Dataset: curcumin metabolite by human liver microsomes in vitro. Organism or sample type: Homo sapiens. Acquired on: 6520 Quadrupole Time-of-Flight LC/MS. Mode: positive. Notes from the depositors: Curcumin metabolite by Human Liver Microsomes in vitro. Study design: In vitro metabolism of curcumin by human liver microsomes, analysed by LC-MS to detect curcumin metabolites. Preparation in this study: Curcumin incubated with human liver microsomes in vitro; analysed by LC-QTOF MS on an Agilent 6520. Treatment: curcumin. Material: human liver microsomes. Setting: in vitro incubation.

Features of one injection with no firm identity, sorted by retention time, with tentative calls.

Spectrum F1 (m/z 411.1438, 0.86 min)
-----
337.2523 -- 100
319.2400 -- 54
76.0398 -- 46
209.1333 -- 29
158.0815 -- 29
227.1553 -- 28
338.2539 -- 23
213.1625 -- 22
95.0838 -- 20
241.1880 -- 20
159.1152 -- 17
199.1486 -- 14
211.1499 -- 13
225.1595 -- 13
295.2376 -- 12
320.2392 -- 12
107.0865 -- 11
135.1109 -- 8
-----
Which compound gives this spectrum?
Low-mass fragments fit 158.0815 C7H12NO3+, 76.0398 C2H6NO2+.

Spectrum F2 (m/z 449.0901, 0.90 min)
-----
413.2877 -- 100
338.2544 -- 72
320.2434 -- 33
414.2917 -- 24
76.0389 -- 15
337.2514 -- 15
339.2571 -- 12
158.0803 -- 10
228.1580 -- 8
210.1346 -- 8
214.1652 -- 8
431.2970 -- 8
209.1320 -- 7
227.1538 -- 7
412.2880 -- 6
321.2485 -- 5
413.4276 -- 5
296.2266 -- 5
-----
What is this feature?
Best ion formula, uncertain: C21H21O9S+. A better scan would help confirm this. Some main peaks are unassigned, so the spectrum may be mixed.

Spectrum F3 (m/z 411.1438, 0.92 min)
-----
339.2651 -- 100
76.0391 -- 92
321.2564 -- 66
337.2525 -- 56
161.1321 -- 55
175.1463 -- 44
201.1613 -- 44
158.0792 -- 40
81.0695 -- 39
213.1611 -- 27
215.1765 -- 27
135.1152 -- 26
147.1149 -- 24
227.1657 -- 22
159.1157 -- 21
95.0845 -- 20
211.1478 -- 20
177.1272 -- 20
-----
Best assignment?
Low-mass fragments fit 161.1321 C12H17+, 159.1157 C12H15+, 95.0845 C7H11+, 81.0695 C6H9+, 76.0391 C2H6NO2+.

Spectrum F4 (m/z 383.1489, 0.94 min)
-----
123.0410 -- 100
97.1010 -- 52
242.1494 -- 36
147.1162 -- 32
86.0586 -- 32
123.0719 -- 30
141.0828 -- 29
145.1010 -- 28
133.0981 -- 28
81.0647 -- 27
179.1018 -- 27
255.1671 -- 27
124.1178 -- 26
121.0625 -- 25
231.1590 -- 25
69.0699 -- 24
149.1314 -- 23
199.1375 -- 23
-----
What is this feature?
Low-mass fragments fit 149.1314 C11H17+, 147.1162 C11H15+, 145.1010 C11H13+, 97.1010 C7H13+, 69.0699 C5H9+.

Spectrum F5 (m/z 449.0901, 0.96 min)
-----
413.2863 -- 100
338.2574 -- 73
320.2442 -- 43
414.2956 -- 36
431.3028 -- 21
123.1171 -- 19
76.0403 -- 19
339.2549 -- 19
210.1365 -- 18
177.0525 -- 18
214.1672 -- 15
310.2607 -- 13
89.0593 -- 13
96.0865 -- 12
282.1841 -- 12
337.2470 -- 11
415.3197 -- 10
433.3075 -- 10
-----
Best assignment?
Best ion formula, uncertain: C21H21O9S+. A better scan would help confirm this. Some main peaks are unassigned, so the spectrum may be mixed.

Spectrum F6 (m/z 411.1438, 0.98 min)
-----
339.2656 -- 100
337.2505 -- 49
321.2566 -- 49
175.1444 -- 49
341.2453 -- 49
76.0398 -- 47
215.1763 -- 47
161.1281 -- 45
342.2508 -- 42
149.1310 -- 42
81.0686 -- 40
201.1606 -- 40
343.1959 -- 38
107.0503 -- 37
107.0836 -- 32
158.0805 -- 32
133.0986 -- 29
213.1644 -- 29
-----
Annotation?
Low-mass fragments fit 76.0398 C2H6NO2+.

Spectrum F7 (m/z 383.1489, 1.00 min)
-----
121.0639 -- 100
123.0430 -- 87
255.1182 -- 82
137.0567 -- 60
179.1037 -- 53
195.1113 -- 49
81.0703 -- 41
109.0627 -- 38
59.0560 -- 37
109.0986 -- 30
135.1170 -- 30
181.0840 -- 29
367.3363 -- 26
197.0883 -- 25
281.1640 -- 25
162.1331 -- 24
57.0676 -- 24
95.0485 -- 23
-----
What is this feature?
Low-mass fragments fit 135.1170 C10H15+, 81.0703 C6H9+.

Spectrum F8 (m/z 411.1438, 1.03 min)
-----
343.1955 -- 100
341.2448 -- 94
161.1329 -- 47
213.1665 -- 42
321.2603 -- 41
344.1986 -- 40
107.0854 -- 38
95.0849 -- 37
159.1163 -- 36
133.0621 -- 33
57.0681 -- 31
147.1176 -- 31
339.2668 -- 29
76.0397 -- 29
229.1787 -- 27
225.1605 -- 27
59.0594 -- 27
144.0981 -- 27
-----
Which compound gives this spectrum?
Low-mass fragments fit 161.1329 C12H17+, 159.1163 C12H15+, 107.0854 C8H11+, 95.0849 C7H11+, 76.0397 C2H6NO2+, 59.0594 C2H7N2+.

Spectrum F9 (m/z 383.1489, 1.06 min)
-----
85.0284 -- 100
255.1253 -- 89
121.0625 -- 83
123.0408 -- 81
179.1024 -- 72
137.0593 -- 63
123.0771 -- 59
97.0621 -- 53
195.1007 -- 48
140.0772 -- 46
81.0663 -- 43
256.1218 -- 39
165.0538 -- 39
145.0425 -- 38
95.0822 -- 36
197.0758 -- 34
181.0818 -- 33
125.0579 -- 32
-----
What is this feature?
Low-mass fragments fit 85.0284 C4H5O2+.

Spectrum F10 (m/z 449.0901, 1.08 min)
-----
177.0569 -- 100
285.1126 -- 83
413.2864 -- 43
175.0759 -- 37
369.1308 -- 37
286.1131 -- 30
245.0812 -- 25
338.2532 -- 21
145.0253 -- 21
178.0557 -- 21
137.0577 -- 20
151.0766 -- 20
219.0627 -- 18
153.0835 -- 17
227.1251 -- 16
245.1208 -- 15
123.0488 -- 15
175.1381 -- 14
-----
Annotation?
Ion C21H21O9S+, likely [M+H]+ of C21H20O9S; structure open.

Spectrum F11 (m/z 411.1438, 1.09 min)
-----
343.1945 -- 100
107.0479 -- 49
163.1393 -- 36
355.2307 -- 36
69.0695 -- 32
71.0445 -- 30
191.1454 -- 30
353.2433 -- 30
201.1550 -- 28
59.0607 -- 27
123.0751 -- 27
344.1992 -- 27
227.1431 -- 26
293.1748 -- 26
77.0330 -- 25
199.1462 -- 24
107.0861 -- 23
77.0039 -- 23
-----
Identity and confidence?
Low-mass fragments fit 107.0861 C8H11+, 69.0695 C5H9+, 59.0607 C2H7N2+.

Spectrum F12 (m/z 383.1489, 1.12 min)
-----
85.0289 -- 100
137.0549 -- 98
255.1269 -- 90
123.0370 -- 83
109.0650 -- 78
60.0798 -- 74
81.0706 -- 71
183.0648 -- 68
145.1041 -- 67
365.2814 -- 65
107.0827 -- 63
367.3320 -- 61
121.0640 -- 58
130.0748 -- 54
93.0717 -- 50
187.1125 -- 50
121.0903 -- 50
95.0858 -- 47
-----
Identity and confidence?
Best ion formula, uncertain: C22H23O6+. Some main peaks are unassigned, so the spectrum may be mixed.

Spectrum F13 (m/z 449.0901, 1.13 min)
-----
177.0534 -- 100 C10H9O3+
285.1125 -- 70 C17H17O4+
175.0750 -- 19 C11H11O2+
245.0800 -- 18 C14H13O4+
369.1450 -- 15
161.0574 -- 15
286.1117 -- 14
151.0771 -- 13
145.0267 -- 12
151.0336 -- 11
88.0411 -- 11
413.2798 -- 10
123.0448 -- 10
178.0570 -- 9
365.0672 -- 8 C17H17O7S+ (C4H4O2 lost)
253.0808 -- 8
259.0947 -- 8 C15H15O4+
432.2907 -- 8
-----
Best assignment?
Ion C21H21O9S+, likely [M+H]+ of C21H20O9S; structure open. (p = 0.86).
Chance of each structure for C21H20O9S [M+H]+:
- 0.29 curcumin sulfate, COc1cc(C=CC(=O)CC(=O)C=Cc2ccc(OS(=O)(=O)O)c(OC)c2)ccc1O
- 0.10 COc1cc(C=CC(=O)C=C(O)C=Cc2ccc(OS(=O)(=O)O)c(CO)c2)ccc1O
- 0.61 not listed

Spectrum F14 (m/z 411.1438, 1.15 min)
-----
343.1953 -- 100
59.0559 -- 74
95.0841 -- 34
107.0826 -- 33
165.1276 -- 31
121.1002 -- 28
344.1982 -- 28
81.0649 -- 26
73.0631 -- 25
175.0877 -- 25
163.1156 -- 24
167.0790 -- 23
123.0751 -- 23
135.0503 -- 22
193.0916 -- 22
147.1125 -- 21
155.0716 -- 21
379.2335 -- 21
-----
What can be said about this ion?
Low-mass fragments fit 165.1276 C11H17O+, 147.1125 C6H15N2O2+, 121.1002 C9H13+.

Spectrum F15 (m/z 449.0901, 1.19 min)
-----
177.0551 -- 100 C10H9O3+
285.1114 -- 96 C17H17O4+
178.0569 -- 21
175.0702 -- 20
369.1417 -- 20
145.0284 -- 20 C9H5O2+
449.0936 -- 19 C21H21O9S+ (precursor)
161.0608 -- 19
86.0627 -- 17
151.0700 -- 15
109.0591 -- 14
341.2989 -- 14
365.0594 -- 13
299.1287 -- 13 C18H19O4+
253.0897 -- 12
127.0728 -- 11
333.1891 -- 11
245.0771 -- 10
-----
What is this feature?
Ion C21H21O9S+, likely [M+H]+ of C21H20O9S; structure open. (p = 0.80).
Chance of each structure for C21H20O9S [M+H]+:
- 0.37 curcumin sulfate, COc1cc(C=CC(=O)CC(=O)C=Cc2ccc(OS(=O)(=O)O)c(OC)c2)ccc1O
- 0.10 COc1cc(C=CC(=O)C=C(O)C=Cc2ccc(OS(=O)(=O)O)c(CO)c2)ccc1O
- 0.05 COc1cc(C=CC(=O)C=C(O)C=Cc2ccc(OS(=O)(=O)O)c(OC)c2)ccc1O (in silico)
- 0.48 not listed

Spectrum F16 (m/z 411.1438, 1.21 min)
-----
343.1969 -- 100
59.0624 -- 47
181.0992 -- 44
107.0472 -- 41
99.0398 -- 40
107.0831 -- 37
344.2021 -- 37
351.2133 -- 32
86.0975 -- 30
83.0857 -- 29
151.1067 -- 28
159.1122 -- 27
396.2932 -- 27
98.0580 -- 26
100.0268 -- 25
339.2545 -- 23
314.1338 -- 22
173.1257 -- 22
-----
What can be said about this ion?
Low-mass fragments fit 151.1067 C5H15N2O3+, 83.0857 C6H11+.

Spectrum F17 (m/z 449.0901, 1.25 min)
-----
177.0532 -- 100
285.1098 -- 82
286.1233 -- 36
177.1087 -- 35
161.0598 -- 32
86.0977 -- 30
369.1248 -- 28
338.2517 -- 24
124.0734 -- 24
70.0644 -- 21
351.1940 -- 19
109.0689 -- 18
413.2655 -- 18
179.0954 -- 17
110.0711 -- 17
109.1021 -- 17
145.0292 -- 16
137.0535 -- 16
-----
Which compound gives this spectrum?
Low-mass fragments fit 70.0644 C4H8N+. Often a marker: 70.0644 (proline immonium); isomers are possible.

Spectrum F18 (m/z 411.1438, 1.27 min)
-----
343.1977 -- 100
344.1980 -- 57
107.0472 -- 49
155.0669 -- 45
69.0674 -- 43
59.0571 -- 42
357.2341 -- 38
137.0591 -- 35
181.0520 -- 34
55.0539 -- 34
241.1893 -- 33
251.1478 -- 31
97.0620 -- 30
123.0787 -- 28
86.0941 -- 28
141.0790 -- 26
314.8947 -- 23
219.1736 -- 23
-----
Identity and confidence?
Low-mass fragments fit 55.0539 C4H7+.

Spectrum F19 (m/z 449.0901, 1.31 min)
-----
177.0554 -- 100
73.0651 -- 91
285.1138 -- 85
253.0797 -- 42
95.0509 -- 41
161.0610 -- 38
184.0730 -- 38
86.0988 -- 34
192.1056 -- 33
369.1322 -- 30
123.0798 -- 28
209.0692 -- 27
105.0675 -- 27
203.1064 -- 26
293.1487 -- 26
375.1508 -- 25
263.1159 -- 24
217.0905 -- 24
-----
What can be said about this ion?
Losses from the precursor: SO3 to 369.1322. Low-mass fragments fit 73.0651 C4H9O+.

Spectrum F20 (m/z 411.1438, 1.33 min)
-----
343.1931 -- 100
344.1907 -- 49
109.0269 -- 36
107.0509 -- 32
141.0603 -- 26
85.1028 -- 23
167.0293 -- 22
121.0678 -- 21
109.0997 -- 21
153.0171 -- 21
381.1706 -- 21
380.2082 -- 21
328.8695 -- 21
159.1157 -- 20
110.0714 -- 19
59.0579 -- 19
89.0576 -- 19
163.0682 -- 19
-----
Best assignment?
Best ion formula, uncertain: C23H23O7+. Some main peaks are unassigned, so the spectrum may be mixed.

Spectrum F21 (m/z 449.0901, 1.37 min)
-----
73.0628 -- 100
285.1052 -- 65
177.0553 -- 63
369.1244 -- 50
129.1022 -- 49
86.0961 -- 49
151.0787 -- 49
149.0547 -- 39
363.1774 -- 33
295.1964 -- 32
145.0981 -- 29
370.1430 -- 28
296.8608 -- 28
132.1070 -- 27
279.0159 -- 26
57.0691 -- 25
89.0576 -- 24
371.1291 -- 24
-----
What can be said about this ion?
Losses from the precursor: HPO3 to 369.1244. Low-mass fragments fit 129.1022 C6H13N2O+, 86.0961 C5H12N+, 57.0691 C4H9+. Often a marker: 86.0961 (leucine or isoleucine immonium); isomers are possible.

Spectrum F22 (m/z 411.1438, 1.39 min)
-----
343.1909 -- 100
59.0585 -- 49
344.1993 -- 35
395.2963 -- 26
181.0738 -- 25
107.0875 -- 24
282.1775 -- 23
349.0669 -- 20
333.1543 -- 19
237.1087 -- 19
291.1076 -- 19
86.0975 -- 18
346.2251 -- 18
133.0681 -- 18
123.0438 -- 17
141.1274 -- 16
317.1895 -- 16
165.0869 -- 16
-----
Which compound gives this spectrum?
Low-mass fragments fit 141.1274 C9H17O+.

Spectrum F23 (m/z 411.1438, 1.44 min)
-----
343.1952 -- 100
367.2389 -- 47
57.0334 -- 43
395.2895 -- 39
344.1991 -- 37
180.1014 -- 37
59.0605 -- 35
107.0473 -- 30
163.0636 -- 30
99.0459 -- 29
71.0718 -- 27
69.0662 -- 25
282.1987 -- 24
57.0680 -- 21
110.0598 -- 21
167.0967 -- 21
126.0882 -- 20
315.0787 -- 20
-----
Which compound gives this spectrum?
Low-mass fragments fit 59.0605 C2H7N2+, 57.0334 C3H5O+.

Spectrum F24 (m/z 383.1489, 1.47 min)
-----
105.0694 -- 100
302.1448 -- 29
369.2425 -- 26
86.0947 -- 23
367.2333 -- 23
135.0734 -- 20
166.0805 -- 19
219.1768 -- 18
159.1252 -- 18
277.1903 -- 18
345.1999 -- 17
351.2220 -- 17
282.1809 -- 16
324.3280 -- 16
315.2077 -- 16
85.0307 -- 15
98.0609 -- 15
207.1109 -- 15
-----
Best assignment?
Low-mass fragments fit 105.0694 C8H9+.

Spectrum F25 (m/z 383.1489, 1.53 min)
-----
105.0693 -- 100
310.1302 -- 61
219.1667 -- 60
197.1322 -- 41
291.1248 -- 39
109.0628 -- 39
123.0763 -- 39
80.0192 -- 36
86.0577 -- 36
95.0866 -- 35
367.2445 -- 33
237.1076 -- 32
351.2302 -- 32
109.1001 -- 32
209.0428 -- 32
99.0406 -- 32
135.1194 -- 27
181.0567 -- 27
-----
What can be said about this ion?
Low-mass fragments fit 109.1001 C8H13+, 105.0693 C8H9+.
